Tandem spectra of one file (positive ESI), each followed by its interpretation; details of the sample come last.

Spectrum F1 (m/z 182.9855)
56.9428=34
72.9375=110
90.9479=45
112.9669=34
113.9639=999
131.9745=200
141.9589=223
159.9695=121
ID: Likely inorganic or metal-containing ion. (p = 0.80). Retention 200 s.

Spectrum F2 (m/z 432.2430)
67.0547=34
71.0861=41 (C5H11+)
79.0546=34
81.0703=67 (C6H9+)
85.0287=42 (C4H5O2+)
88.0396=36
93.0701=68 (C7H9+)
95.0857=71 (C7H11+)
105.0702=31
107.0857=32
109.1014=63 (C8H13+)
118.0865=999 (C5H12NO2+)
119.0899=59
120.0658=66 (C4H10NO3+)
121.1014=55 (C9H13+)
122.0274=50 (C3H8NO2S+)
125.0964=34
139.1121=126 (C9H15O+)
147.1170=31
155.1070=67 (C9H15O2+)
165.0915=63 (C10H13O2+)
173.1177=64 (C9H17O3+)
211.1332=32
221.1542=64 (C14H21O2+)
277.2171=54 (C18H29O2+ (loss of C3H9NO4S))
293.2112=100 (C18H29O3+ (loss of C3H9NO3S))
316.1587=31
398.2370=69
ID: Ion formula probably C21H38NO6S+. A better scan would help confirm this. (p = 0.72). Retention 200 s.

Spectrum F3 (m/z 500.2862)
81.0702=108 (C6H9+)
85.0286=55 (C4H5O2+)
93.0701=39
95.0129=39
95.0857=60 (C7H11+)
107.0858=63 (C8H11+)
109.1015=50 (C8H13+)
133.1015=47 (C10H13+)
135.1171=44 (C10H15+)
141.0185=498 (C6H5O4+)
143.0858=41 (C11H11+)
145.1015=59 (C11H13+)
147.1172=44 (C11H15+)
149.1328=45 (C11H17+)
157.1015=120 (C12H13+)
159.0291=58 (C6H7O5+)
159.1171=214 (C12H15+)
161.1328=103 (C12H17+)
171.1172=107 (C13H15+)
173.1328=41 (C13H17+)
177.0550=235 (C10H9O3+)
189.1276=65 (C13H17O+)
197.1327=97 (C15H17+)
211.1485=46 (C16H19+)
243.2112=108 (C18H27+)
251.1797=38
253.1956=626 (C19H25+)
254.1989=151
261.2218=40
271.2061=999 (C19H27O+)
272.2095=225
279.1711=64
289.2166=509 (C19H29O2+)
290.2201=121
307.2274=159 (C19H31O3+ (loss of C6H11NO6))
411.2900=42
ID: [M+NH4]+ of C25H38O9; a weak lead is 11-beta-hydroxyandrosterone-3-glucuronide, CC12CC(O)C3C(CCC4CC(OC5OC(C(=O)O)C(O)C(O)C5O)CCC43C)C1CCC2=O or something close to it. Class: Steroids and steroid derivatives. (p = 0.51). Retention 200 s.
Candidates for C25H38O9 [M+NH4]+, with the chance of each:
0.41 11-beta-hydroxyandrosterone-3-glucuronide, CC12CC(O)C3C(CCC4CC(OC5OC(C(=O)O)C(O)C(O)C5O)CCC43C)C1CCC2=O
0.07 CC12CCC3C(CCC4CC(OC5OC(C(=O)O)C(O)C(O)C5O)CC(O)C43C)C1CCC2=O
0.52 other

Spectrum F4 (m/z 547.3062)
67.0546=131 (C5H7+)
70.0656=216 (C4H8N+)
81.0701=202 (C6H9+)
85.0288=161 (C4H5O2+)
86.0966=388 (C5H12N+)
91.0545=135 (C7H7+)
93.0701=169 (C7H9+)
95.0857=229 (C7H11+)
105.0701=171 (C8H9+)
107.0856=144 (C8H11+)
109.1013=136 (C8H13+)
116.0709=594 (C5H10NO2+)
120.0810=908 (C8H10N+)
121.1015=148 (C9H13+)
123.0806=115 (C8H11O+)
126.0222=999 (C2H8NO3S+)
131.0858=230 (C10H11+)
133.1014=127 (C10H13+)
135.1172=211 (C10H15+)
143.0860=100 (C11H11+)
145.1015=141 (C11H13+)
147.0444=804 (C9H7O2+)
147.1171=159 (C11H15+)
157.1016=137 (C12H13+)
159.1171=144 (C12H15+)
161.1328=103 (C12H17+)
173.1328=99 (C13H17+)
193.1228=99 (C12H17O2+)
213.1601=118 (C11H21N2O2+)
257.1502=167 (C12H21N2O4+)
257.2266=107 (C19H29+)
263.1399=238 (C14H19N2O3+)
299.2380=138 (C21H31O+)
317.2484=180 (C21H33O2+)
387.2535=395 (C24H35O4+ (loss of C2H12N2O4S))
512.2661=182
ID: C26H47N2O8S+; most likely C26H43NO8S as [M+NH4]+. No structure assigned. A better scan would help confirm this. (p = 0.79). Retention 202 s.

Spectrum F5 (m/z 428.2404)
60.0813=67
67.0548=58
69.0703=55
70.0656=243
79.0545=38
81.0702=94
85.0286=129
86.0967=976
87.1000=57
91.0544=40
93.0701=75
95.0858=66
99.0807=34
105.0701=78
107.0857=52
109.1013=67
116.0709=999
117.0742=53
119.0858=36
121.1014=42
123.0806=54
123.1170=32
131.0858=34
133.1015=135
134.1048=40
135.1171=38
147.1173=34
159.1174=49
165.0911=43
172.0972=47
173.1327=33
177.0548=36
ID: Candidate ion formulas, none certain: C20H34N3O7+ 0.25. Fragments with one fitting formula: 133.1015 C10H13+, 123.0806 C8H11O+, 116.0709 C5H10NO2+, 109.1013 C8H13+, 107.0857 C8H11+, 105.0701 C8H9+, 95.0858 C7H11+, 93.0701 C7H9+, 86.0967 C5H12N+, 85.0286 C4H5O2+, 81.0702 C6H9+, 70.0656 C4H8N+, 69.0703 C5H9+, 67.0548 C5H7+, 60.0813 C3H10N+. Often a marker: 86.0967 (leucine or isoleucine immonium), 70.0656 (proline immonium); isomers are possible. Retention 202 s.

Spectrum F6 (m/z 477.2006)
70.0656=39 (C4H8N+)
81.0702=91 (C6H9+)
85.0285=77 (C4H5O2+)
85.0650=36 (C5H9O+)
86.0967=111 (C5H12N+)
93.0700=49 (C7H9+)
95.0857=69 (C7H11+)
97.0650=42 (C6H9O+)
105.0701=43 (C8H9+)
107.0857=52 (C8H11+)
109.1014=43 (C8H13+)
116.0709=228 (C5H10NO2+)
119.0857=60 (C9H11+)
120.0811=141 (C8H10N+)
121.1015=55 (C9H13+)
123.1171=39 (C9H15+)
126.0222=488
130.0655=42 (C9H8N+)
133.1015=53 (C10H13+)
145.1015=37 (C11H13+)
152.0709=58 (C8H10NO2+)
152.1075=41 (C9H14NO+)
157.1015=45 (C12H13+)
159.1172=49 (C12H15+)
161.1329=50 (C12H17+)
170.0814=69 (C8H12NO3+)
187.1441=38 (C9H19N2O2+)
199.1485=35 (C15H19+)
208.0640=62 (C13H8N2O+•)
249.1856=37 (C16H25O2+)
265.1555=50 (C14H21N2O3+)
267.1964=46
303.1967=37 (C19H27O3+ (loss of C6H3N2NaO3))
335.2372=56
337.2535=49
477.2005=999 (precursor)
ID: C25H30N2NaO6+; most likely C25H30N2O6 as [M+Na]+. No structure assigned. Class: Cinnamic acids and derivatives. This ion alone may not settle the call. (p = 0.87). Retention 202 s.

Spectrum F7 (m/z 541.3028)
70.0656=120 (C4H8N+)
81.0702=77 (C6H9+)
85.0285=44 (C4H5O2+)
93.0701=47 (C7H9+)
94.0653=60 (C6H8N+)
95.0857=40 (C7H11+)
105.0702=45 (C8H9+)
106.0653=122 (C7H8N+)
107.0857=58 (C8H11+)
109.1014=73 (C8H13+)
116.0708=648 (C5H10NO2+)
119.0858=50 (C9H11+)
120.0810=520 (C8H10N+)
121.0844=42
121.1013=55 (C9H13+)
122.0602=206 (C7H8NO+)
122.0964=41 (C8H12N+)
126.0222=47
133.1015=66 (C10H13+)
138.0916=999 (C8H12NO+)
139.0952=86
140.1073=192 (C8H14NO+)
143.1068=52 (C8H15O2+)
145.1016=46 (C11H13+)
147.1170=58 (C11H15+)
160.0431=60
207.1497=127 (C12H19N2O+)
235.1441=109 (C13H19N2O2+)
251.1758=909 (C14H23N2O2+)
252.1794=97
263.1393=241 (C14H19N2O3+)
264.1425=45
279.1709=416 (C15H23N2O3+)
280.1744=79
382.2130=40 (C22H28N3O3+ (loss of C7H13NO3))
426.2390=70 (C24H32N3O4+ (loss of C5H9NO2))
ID: Ion formula probably C29H41N4O6+. A better scan would help confirm this. (p = 0.73). Retention 204 s.

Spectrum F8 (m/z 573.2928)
70.0656=121 (C4H8N+)
86.0967=999 (C5H12N+)
95.0858=57 (C7H11+)
116.0708=983 (C5H10NO2+)
117.0741=41
120.0810=663 (C8H10N+)
121.0844=52
126.0223=68
126.0552=257 (C6H8NO2+)
147.1172=41 (C11H15+)
152.0709=802 (C8H10NO2+)
152.1073=503 (C9H14NO+)
153.0742=58
153.1106=48
170.0815=719 (C8H12NO3+)
171.0847=73
180.0658=148 (C9H10NO3+)
197.0923=551 (C9H13N2O3+)
198.0764=53 (C9H12NO4+)
198.0960=49
239.1394=92 (C12H19N2O3+)
253.1955=76 (C19H25+)
254.1990=47
255.2112=129 (C19H27+)
256.2145=49
263.1395=810 (C14H19N2O3+)
264.1432=134
265.1552=898 (C14H21N2O3+)
266.1582=103
271.2061=42 (C19H27O+)
283.1658=676 (C14H23N2O4+)
284.1692=107
293.1500=774 (C15H21N2O4+)
294.1536=159
311.1606=619 (C15H23N2O5+)
312.1642=112
ID: Ion formula probably C29H41N4O8+. This ion alone may not settle the call. (p = 0.71). Retention 204 s.

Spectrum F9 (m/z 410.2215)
55.0549=110 (C4H7+)
67.0547=299 (C5H7+)
71.0859=130 (C5H11+)
79.0545=117 (C6H7+)
81.0702=391 (C6H9+)
83.0858=129 (C6H11+)
93.0701=254 (C7H9+)
95.0857=267 (C7H11+)
99.0806=127 (C6H11O+)
105.0701=154 (C8H9+)
107.0857=180 (C8H11+)
109.1014=218 (C8H13+)
111.0806=197 (C7H11O+)
121.1014=186 (C9H13+)
125.0964=133 (C8H13O+)
133.1014=197 (C10H13+)
135.1170=167 (C10H15+)
147.0443=160 (C9H7O2+)
147.1171=152 (C11H15+)
149.1328=363 (C11H17+)
151.1122=189 (C10H15O+)
159.1172=198 (C12H15+)
161.1328=206 (C12H17+)
165.1277=116 (C11H17O+)
177.0549=444 (C10H9O3+)
177.1279=163 (C12H17O+)
195.1382=906 (C12H19O2+)
196.1415=121
213.1488=366 (C12H21O3+ (loss of C6H15NO4S))
235.1443=118
275.2008=145
277.2167=999
278.2201=204
279.2328=115
293.2116=218
295.2274=393
ID: Ion formula probably C18H36NO7S+. A better scan would help confirm this. (p = 0.87). Retention 205 s.

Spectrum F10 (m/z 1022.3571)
106.0654=999 (C7H8N+)
107.0685=37
127.9089=30
146.0603=81 (C9H8NO+)
151.0865=35
160.0432=123 (C6H10NO2S+)
162.0551=88
165.8705=37
173.0710=57 (C10H9N2O+)
174.0587=56 (C7H12NO2S+)
175.0390=51 (C10H7O3+)
175.0869=38
177.0547=61
190.0500=48
191.0846=105 (C7H15N2O2S+)
201.0665=98
207.0654=57
259.0723=49
324.1382=78
333.0912=149
386.7205=40
464.5139=35
518.2817=34
638.4167=39
643.4850=35
914.1342=34
917.1356=37
995.2661=33
ID: [M+H]+ of C47H59N9O11S3; a weak lead is CC1(C)SC(CNC(=O)C(NC(=O)C(NC(=O)C(NC(=O)C(NC(=O)C(N)c2ccccc2)C2NC(C(=O)O)C(C)(C)S2)c2ccccc2)C2NC(C(=O)O)C(C)(C)S2)c2ccccc2)NC1C(=O)O or something close to it. (p = 0.53). Retention 205 s.
Candidates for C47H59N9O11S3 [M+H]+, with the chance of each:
0.53 CC1(C)SC(CNC(=O)C(NC(=O)C(NC(=O)C(NC(=O)C(NC(=O)C(N)c2ccccc2)C2NC(C(=O)O)C(C)(C)S2)c2ccccc2)C2NC(C(=O)O)C(C)(C)S2)c2ccccc2)NC1C(=O)O
0.47 other

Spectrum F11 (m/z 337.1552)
85.0287=75 (C4H5O2+)
145.0287=269 (C9H5O2+ (loss of C11H16N2O))
175.0394=32
177.0550=999 (C10H9O3+ feruloyl acylium)
178.0582=101
207.0656=73
ID: [M+H]+ of C20H20N2O3, probably COc1cc(C=CC(=O)NCCc2c[nH]c3ccccc23)ccc1O. (p = 0.75). Retention 206 s.
Candidates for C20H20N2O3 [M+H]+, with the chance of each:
0.75 COc1cc(C=CC(=O)NCCc2c[nH]c3ccccc23)ccc1O
0.25 other

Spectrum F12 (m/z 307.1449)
95.0857=34
113.0599=34
119.0494=35
144.0810=67 (C10H10N+ (loss of C9H9NO2))
145.0287=253 (C9H5O2+ (loss of C10H14N2))
147.0443=790 (C9H7O2+ (loss of C10H12N2))
148.0477=93
177.0549=999
178.0584=66
213.1277=187 (C15H17O+ (loss of C4H2N2O))
214.1310=49
231.1385=156
232.1418=45
ID: C19H19N2O2+; most likely C19H18N2O2 as [M+H]+. No structure assigned. (p = 0.94). Retention 206 s.
Candidates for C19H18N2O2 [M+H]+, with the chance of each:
0.17 O=C(C=Cc1ccc(O)cc1)NCCc1c[nH]c2ccccc12
0.04 O=C(C=Cc1ccc(O)cc1)NCCc1cc2ccccc2[nH]1
0.79 other

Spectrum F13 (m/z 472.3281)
60.0813=289 (C3H10N+)
67.0547=99 (C5H7+)
69.0703=68 (C5H9+)
70.0656=59 (C4H8N+)
79.0546=50 (C6H7+)
81.0702=163 (C6H9+)
83.0858=47 (C6H11+)
85.0287=999 (C4H5O2+)
86.0966=60 (C5H12N+)
91.0543=75 (C7H7+)
93.0701=79 (C7H9+)
95.0858=136 (C7H11+)
105.0701=61 (C8H9+)
107.0858=122 (C8H11+)
109.1015=132 (C8H13+)
119.0858=108 (C9H11+)
121.1015=157 (C9H13+)
123.0807=53 (C8H11O+)
125.0964=60 (C8H13O+)
131.0859=55 (C10H11+)
133.1015=152 (C10H13+)
135.1172=79 (C10H15+)
144.1022=85 (C7H14NO2+)
145.1014=111 (C11H13+)
147.1172=92 (C11H15+)
149.0965=70 (C10H13O+)
151.0758=59 (C9H11O2+)
157.1016=72 (C12H13+)
159.1172=97 (C12H15+)
163.1122=94 (C11H15O+)
173.1328=46 (C13H17+)
228.0480=89
275.2012=136
377.2328=57 (C22H33O5+ (loss of C3H13NO2))
456.3330=69
472.3279=353 (precursor)
ID: C25H46NO7+; most likely C25H45NO7 as [M+H]+. No structure assigned. Class: Fatty Acyls. (p = 0.93). Retention 206 s.

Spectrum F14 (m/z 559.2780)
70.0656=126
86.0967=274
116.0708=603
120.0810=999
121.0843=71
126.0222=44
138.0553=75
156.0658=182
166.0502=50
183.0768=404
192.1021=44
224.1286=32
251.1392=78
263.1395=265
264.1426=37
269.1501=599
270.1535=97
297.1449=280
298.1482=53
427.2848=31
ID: Fragments with one fitting formula: 156.0658 C7H10NO3+, 138.0553 C7H8NO2+, 120.0810 C8H10N+, 116.0708 C5H10NO2+, 86.0967 C5H12N+, 70.0656 C4H8N+. Often a marker: 120.0810 (phenylalanine immonium), 86.0967 (leucine or isoleucine immonium); isomers are possible. Retention 206 s.

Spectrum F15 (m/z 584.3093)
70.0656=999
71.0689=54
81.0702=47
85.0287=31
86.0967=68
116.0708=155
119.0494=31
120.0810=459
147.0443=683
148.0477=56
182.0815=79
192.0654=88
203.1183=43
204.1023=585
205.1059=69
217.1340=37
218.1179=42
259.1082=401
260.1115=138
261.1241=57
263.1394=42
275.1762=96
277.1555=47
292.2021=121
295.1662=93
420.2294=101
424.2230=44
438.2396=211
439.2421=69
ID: Fragments with one fitting formula: 120.0810 C8H10N+, 116.0708 C5H10NO2+, 86.0967 C5H12N+, 70.0656 C4H8N+. Often a marker: 120.0810 (phenylalanine immonium), 70.0656 (proline immonium); isomers are possible. Retention 208 s.

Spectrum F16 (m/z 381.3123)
60.0814=97 (C3H10N+)
69.0703=66 (C5H9+)
70.0656=69 (C4H8N+)
72.0812=999 (C4H10N+)
79.0546=73 (C6H7+)
81.0702=249 (C6H9+)
85.0287=328 (C4H5O2+)
89.1075=500 (C4H13N2+)
93.0701=130 (C7H9+)
95.0858=199 (C7H11+)
98.0603=65 (C5H8NO+)
105.0701=131 (C8H9+)
107.0857=145 (C8H11+)
109.1015=144 (C8H13+)
112.1123=89 (C7H14N+)
119.0857=171 (C9H11+)
121.1016=156 (C9H13+)
123.0805=62 (C8H11O+)
123.1171=73 (C9H15+)
130.0502=76 (C5H8NO3+)
131.0856=99 (C10H11+)
133.1015=159 (C10H13+)
135.1170=113 (C10H15+)
145.1016=116 (C11H13+)
147.0809=85 (C10H11O+)
147.1171=87 (C11H15+)
159.1172=80 (C12H15+)
177.0548=99 (C10H9O3+)
223.1449=70 (C12H19N2O2+ (loss of C10H22O))
229.1956=85
249.1967=375 (C15H25N2O+ (loss of C7H16O2))
250.2011=87
346.2741=62 (C22H36NO2+ (loss of H2O + NH3))
363.3012=326 (C22H39N2O2+ (loss of H2O))
364.3054=62
381.3123=145 (precursor)
ID: A weak lead: FA 18:3;O2 amide of putrescine, C22H40N2O3, [M+H]+. (p = 0.50). Retention 209 s.

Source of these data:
Sample origin: Mus musculus
Instrument: Q Exactive
Run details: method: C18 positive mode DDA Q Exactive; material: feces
Data set: Maternal Infant Mouse Antibiotics
